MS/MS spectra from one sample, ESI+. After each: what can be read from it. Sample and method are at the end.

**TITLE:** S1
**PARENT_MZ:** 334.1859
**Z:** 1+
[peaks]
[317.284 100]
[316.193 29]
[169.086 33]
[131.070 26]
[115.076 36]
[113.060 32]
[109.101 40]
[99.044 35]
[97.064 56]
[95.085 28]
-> Best ion formula, uncertain: C15H28NO7+. This scan alone may not settle the call. RT = 11.0 min.
Peak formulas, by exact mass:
- 95.085: C7H11+
- 97.064: C6H9O+
- 99.044: C5H7O2+
- 109.101: C8H13+
- 113.060: C6H9O2+
- 115.076: C6H11O2+
- 131.070: C6H11O3+
- 169.086: C9H13O3+

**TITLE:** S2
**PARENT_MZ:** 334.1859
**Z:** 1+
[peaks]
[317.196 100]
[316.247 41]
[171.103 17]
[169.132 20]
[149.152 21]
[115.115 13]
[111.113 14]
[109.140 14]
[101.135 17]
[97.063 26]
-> Best ion formula, uncertain: C15H28NO7+. This scan alone may not settle the call. Much of the strong signal is not assigned to this ion. RT = 11.1 min

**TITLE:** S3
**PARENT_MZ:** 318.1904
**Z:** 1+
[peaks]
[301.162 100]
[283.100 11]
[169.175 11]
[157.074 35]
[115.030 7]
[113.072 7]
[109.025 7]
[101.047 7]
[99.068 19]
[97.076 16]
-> Ion formula C15H28NO6+; adduct and structure open. This scan alone may not settle the call. RT = 11.1 min

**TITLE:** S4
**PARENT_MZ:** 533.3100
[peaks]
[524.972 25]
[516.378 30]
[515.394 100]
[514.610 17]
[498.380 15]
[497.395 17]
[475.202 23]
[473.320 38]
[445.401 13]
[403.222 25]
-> Best ion formula, uncertain: C30H45O8+. This scan alone may not settle the call. Much of the strong signal is not assigned to this ion. RT = 11.1 min

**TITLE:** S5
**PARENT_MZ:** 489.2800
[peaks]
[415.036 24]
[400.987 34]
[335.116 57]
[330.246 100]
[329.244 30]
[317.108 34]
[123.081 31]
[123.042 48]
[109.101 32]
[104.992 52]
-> Low-mass fragments fit 123.081 C8H11O+, 109.101 C8H13+. RT = 11.1 min

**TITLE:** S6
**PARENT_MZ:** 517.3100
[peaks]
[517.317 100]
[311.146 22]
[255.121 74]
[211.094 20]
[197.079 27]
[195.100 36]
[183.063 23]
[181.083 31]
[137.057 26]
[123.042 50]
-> Not annotated. RT = 11.2 min

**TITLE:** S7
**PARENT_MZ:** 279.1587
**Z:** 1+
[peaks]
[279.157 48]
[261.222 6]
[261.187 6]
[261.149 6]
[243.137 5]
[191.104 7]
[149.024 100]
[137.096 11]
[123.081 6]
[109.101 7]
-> C16H23O4+; most likely C16H22O4 as [M+H]+. No structure assigned. Class: Benzene and substituted derivatives. RT = 11.2 min.
Peak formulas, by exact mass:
- 109.101: C8H13+
- 123.081: C8H11O+
- 137.096: C9H13O+
- 149.024: C8H5O3+
- 243.137: C16H19O2+
- 261.149: C16H21O3+
- 279.157: C16H23O4+ (precursor)
Structure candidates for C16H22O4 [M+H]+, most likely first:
- 30% Dibutyl phthalate, CCCCOC(=O)c1ccccc1C(=O)OCCCC
- 7% Diisobutyl phthalate, CC(C)COC(=O)c1ccccc1C(=O)OCC(C)C
- 5% MEHP, CCCCC(CC)COC(=O)c1ccccc1C(=O)O
- 58% something else

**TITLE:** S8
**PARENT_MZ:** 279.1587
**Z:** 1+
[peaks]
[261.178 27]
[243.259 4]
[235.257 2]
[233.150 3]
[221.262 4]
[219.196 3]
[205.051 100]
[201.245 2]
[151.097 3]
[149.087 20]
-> Ion formula C16H23O4+; adduct and structure open. This scan alone may not settle the call. Much of the strong signal is not assigned to this ion. RT = 11.2 min

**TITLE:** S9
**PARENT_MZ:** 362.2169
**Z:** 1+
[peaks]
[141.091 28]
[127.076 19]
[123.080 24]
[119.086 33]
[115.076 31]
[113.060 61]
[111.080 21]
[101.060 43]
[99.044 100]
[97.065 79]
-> C17H32NO7+; most likely C17H28O7 as [M+NH4]+. No structure assigned. RT = 11.2 min.
Peak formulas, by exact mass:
- 97.065: C6H9O+
- 99.044: C5H7O2+
- 101.060: C5H9O2+
- 111.080: C7H11O+
- 113.060: C6H9O2+
- 115.076: C6H11O2+
- 119.086: C9H11+
- 123.080: C8H11O+
- 127.076: C7H11O2+
- 141.091: C8H13O2+

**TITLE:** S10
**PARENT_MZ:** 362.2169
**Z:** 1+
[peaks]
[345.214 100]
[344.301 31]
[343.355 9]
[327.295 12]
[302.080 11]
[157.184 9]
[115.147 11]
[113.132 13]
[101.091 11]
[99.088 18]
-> Ion formula C17H32NO7+; adduct and structure open. This scan alone may not settle the call. RT = 11.2 min.
Peak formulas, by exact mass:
- 113.132: C8H17+
- 115.147: C8H19+

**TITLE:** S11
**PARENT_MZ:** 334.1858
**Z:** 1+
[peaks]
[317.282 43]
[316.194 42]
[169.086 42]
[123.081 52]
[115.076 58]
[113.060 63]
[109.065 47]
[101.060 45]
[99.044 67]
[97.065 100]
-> Best ion formula, uncertain: C15H28NO7+. This scan alone may not settle the call. RT = 11.3 min.
Peak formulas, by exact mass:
- 97.065: C6H9O+
- 99.044: C5H7O2+
- 101.060: C5H9O2+
- 109.065: C7H9O+
- 113.060: C6H9O2+
- 115.076: C6H11O2+
- 123.081: C8H11O+
- 169.086: C9H13O3+

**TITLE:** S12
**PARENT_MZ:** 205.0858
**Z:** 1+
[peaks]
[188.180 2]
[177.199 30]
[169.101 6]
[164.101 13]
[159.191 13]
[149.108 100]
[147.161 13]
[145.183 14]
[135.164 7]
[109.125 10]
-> Best ion formula, uncertain: C12H13O3+. This scan alone may not settle the call. Much of the strong signal is not assigned to this ion. RT = 11.3 min

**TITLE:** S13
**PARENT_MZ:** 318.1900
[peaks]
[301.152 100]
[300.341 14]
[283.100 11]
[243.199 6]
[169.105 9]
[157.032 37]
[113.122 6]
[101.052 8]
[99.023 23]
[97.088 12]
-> Ion formula C15H28NO6+; adduct and structure open. This scan alone may not settle the call. RT = 11.3 min

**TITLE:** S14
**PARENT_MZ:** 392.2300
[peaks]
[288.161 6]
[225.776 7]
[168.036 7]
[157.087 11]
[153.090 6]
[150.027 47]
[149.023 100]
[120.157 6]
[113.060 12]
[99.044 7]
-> Low-mass fragments fit 157.087 C8H13O3+, 113.060 C6H9O2+, 99.044 C5H7O2+. RT = 11.4 min

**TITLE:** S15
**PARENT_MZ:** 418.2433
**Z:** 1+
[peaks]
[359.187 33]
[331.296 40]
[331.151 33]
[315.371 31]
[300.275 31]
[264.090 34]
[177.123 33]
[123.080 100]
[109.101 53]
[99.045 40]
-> Best ion formula, uncertain: C20H36NO8+. This scan alone may not settle the call. RT = 11.4 min

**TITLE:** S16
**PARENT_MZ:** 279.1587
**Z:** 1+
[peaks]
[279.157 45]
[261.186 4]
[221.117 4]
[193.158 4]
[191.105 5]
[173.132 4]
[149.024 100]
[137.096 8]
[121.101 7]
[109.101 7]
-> C16H23O4+; most likely C16H22O4 as [M+H]+. No structure assigned. Class: Benzene and substituted derivatives. RT = 11.4 min.
Peak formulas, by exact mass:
- 109.101: C8H13+
- 121.101: C9H13+
- 137.096: C9H13O+
- 149.024: C8H5O3+
- 173.132: C13H17+
- 221.117: C13H17O3+
- 279.157: C16H23O4+ (precursor)
Structure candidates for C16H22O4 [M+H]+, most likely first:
- 30% Dibutyl phthalate, CCCCOC(=O)c1ccccc1C(=O)OCCCC
- 7% Diisobutyl phthalate, CC(C)COC(=O)c1ccccc1C(=O)OCC(C)C
- 5% MEHP, CCCCC(CC)COC(=O)c1ccccc1C(=O)O
- 58% something else

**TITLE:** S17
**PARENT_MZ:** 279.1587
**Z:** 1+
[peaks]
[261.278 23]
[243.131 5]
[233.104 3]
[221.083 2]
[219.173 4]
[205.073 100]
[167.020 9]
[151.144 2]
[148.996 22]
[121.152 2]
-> Ion formula C16H23O4+; adduct and structure open. This scan alone may not settle the call. Much of the strong signal is not assigned to this ion. RT = 11.4 min

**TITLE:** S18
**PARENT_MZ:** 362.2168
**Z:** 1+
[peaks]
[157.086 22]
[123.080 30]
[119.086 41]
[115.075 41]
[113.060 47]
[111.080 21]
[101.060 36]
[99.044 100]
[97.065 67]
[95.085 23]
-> C17H32NO7+; most likely C17H28O7 as [M+NH4]+. No structure assigned. RT = 11.4 min.
Peak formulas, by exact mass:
- 95.085: C7H11+
- 97.065: C6H9O+
- 99.044: C5H7O2+
- 101.060: C5H9O2+
- 111.080: C7H11O+
- 113.060: C6H9O2+
- 115.075: C6H11O2+
- 119.086: C9H11+
- 123.080: C8H11O+
- 157.086: C8H13O3+

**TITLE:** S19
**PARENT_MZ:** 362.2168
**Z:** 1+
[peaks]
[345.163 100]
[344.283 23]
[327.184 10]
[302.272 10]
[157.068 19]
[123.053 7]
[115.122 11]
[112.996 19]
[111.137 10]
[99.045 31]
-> Ion formula C17H32NO7+; adduct and structure open. This scan alone may not settle the call. Much of the strong signal is not assigned to this ion. RT = 11.4 min

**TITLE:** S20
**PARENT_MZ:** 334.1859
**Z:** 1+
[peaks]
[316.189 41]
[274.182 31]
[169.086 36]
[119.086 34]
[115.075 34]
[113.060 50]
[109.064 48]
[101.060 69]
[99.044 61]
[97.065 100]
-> Best ion formula, uncertain: C15H28NO7+. This scan alone may not settle the call. RT = 11.4 min.
Peak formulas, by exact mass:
- 97.065: C6H9O+
- 99.044: C5H7O2+
- 101.060: C5H9O2+
- 109.064: C7H9O+
- 113.060: C6H9O2+
- 115.075: C6H11O2+
- 119.086: C9H11+
- 169.086: C9H13O3+

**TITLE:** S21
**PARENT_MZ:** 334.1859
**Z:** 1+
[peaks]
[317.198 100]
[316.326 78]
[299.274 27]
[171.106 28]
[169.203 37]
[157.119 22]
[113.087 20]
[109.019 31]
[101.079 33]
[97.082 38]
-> Best ion formula, uncertain: C15H28NO7+. This scan alone may not settle the call. Much of the strong signal is not assigned to this ion. RT = 11.4 min

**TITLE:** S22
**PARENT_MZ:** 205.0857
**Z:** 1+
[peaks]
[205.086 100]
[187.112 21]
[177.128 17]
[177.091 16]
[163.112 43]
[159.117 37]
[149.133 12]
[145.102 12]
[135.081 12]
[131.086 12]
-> Best ion formula, uncertain: C12H13O3+. This scan alone may not settle the call. RT = 11.5 min

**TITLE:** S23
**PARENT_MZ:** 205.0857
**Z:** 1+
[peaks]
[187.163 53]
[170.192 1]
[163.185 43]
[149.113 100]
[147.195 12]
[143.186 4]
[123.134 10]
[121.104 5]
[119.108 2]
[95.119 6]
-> Best ion formula, uncertain: C12H13O3+. This scan alone may not settle the call. Much of the strong signal is not assigned to this ion. RT = 11.5 min

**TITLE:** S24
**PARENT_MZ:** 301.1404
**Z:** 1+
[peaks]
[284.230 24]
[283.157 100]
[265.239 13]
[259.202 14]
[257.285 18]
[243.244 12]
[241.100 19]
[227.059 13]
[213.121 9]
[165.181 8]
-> Best ion formula, uncertain: C16H22NaO4+. This ion alone may not settle the call. Much of the strong signal is not assigned to this ion. RT = 11.5 min

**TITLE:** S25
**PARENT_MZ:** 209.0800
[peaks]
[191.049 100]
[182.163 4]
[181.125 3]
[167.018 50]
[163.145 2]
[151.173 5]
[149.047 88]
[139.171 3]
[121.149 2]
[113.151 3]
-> Best ion formula, uncertain: C11H13O4+. This scan alone may not settle the call. Much of the strong signal is not assigned to this ion. RT = 11.6 min

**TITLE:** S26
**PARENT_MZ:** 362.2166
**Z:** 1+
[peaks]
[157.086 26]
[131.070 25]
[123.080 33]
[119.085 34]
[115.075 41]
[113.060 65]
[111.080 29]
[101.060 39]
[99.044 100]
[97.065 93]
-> C17H32NO7+; most likely C17H28O7 as [M+NH4]+. No structure assigned. RT = 11.6 min.
Peak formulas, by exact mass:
- 97.065: C6H9O+
- 99.044: C5H7O2+
- 101.060: C5H9O2+
- 111.080: C7H11O+
- 113.060: C6H9O2+
- 115.075: C6H11O2+
- 119.085: C9H11+
- 123.080: C8H11O+
- 131.070: C6H11O3+
- 157.086: C8H13O3+

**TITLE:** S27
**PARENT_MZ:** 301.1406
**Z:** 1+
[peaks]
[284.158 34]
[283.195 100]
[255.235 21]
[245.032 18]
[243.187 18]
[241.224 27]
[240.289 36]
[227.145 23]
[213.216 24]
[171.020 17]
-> Ion formula C16H22NaO4+; adduct and structure open. This ion alone may not settle the call. Much of the strong signal is not assigned to this ion. RT = 11.7 min

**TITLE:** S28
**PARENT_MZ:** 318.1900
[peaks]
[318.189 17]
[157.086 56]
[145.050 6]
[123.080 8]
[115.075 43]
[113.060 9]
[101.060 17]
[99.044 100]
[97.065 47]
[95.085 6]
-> C15H28NO6+; most likely C15H24O6 as [M+NH4]+. No structure assigned. RT = 11.7 min.
Peak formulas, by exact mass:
- 95.085: C7H11+
- 97.065: C6H9O+
- 99.044: C5H7O2+
- 101.060: C5H9O2+
- 113.060: C6H9O2+
- 115.075: C6H11O2+
- 123.080: C8H11O+
- 145.050: C6H9O4+
- 157.086: C8H13O3+
- 318.189: C15H28NO6+ (precursor)
Structure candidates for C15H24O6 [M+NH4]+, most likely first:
- 11% CC=COC1C(C2COC(C)(C)O2)OC2OC(C)(C)OC21
- 89% something else

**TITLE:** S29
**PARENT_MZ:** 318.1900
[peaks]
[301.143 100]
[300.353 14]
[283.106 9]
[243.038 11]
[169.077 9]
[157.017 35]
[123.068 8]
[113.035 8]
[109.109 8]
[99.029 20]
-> Ion formula C15H28NO6+; adduct and structure open. This scan alone may not settle the call. Much of the strong signal is not assigned to this ion. RT = 11.8 min

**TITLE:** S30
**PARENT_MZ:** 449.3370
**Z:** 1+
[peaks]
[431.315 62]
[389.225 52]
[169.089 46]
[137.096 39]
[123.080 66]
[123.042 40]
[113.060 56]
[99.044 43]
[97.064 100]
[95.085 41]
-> Ion formula C26H45N2O4+; adduct and structure open. This scan alone may not settle the call. RT = 11.8 min.
Peak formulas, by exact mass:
- 95.085: C7H11+
- 97.064: C6H9O+
- 99.044: C5H7O2+
- 113.060: C6H9O2+
- 123.080: C8H11O+
- 137.096: C9H13O+
- 169.089: C12H11N+•

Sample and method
Source: Homo sapiens
Mass spectrometer: LTQ Orbitrap Velos
This injection: method: lipidomics LC-MS/MS positive mode, LTQ Orbitrap Velos; extract: chloroform/methanol lipid phase (MPLEx); material: hepatocarcinoma cell line cells; time: 72 h; treatment: mock infection (no virus)
Title: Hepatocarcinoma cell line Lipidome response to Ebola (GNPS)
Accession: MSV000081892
